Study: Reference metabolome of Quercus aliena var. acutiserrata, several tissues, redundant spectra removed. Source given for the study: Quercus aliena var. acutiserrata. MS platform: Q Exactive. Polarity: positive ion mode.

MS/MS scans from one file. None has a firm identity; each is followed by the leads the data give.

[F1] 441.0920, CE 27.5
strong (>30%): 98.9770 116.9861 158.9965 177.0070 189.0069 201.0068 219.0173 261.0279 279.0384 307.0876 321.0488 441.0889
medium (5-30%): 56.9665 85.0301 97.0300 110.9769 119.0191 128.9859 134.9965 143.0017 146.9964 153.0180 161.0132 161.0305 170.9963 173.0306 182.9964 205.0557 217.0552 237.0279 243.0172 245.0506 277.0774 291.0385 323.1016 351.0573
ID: Likely metal adduct ion. Estimated probability 0.61.

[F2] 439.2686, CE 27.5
strong (>30%): 67.0549 [C5H7+] 81.0341 [C5H5O+] 81.0705 [C6H9+] 109.1014 [C8H13+] 211.1325 [C12H19O3+] 439.2686 [C24H39O7+ (precursor)]
medium (5-30%): 55.0550 [C4H7+] 57.0343 [C3H5O+] 59.0499 [C3H7O+] 69.0706 [C5H9+] 71.0498 [C4H7O+] 79.0548 [C6H7+] 83.0497 [C5H7O+] 83.0860 [C6H11+] 85.0289 [C4H5O2+] 91.0547 [C7H7+] 93.0703 [C7H9+] 95.0496 [C6H7O+] 95.0859 [C7H11+] 105.0701 [C8H9+] 107.0858 [C8H11+] 111.0807 [C7H11O+] 119.0857 [C9H11+] 121.1012 [C9H13+] 129.0700 [C10H9+] 131.0856 [C10H11+] 133.1012 [C10H13+] 137.0956 [C9H13O+] 145.1009 [C11H13+] 147.1167 [C11H15+] 149.0962 [C10H13O+] 157.1011 [C12H13+] 173.1174 [C9H17O3+] 175.1118 [C12H15O+] 193.1222 [C12H17O2+] 277.2158 [C18H29O2+ (loss of C6H10O5)]
ID: Likely formula C24H38O7 ([M+H]+, ion C24H39O7+). Estimated probability 0.75.

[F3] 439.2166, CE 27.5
strong (>30%): 71.0498 [C4H7O+] 145.0858 [C7H13O3+]
medium (5-30%): 69.0342 [C4H5O+] 85.0654 [C5H9O+] 95.0496 [C6H7O+] 127.0753 [C7H11O2+] 131.0702 [C6H11O3+] 191.0910 [C8H15O5+]
weak (<5%): 85.0288 [C4H5O2+] 127.0389 [C6H7O3+] 137.0598 [C8H9O2+]
ID: Tentative composition C19H35O11+. Estimated probability 0.79.
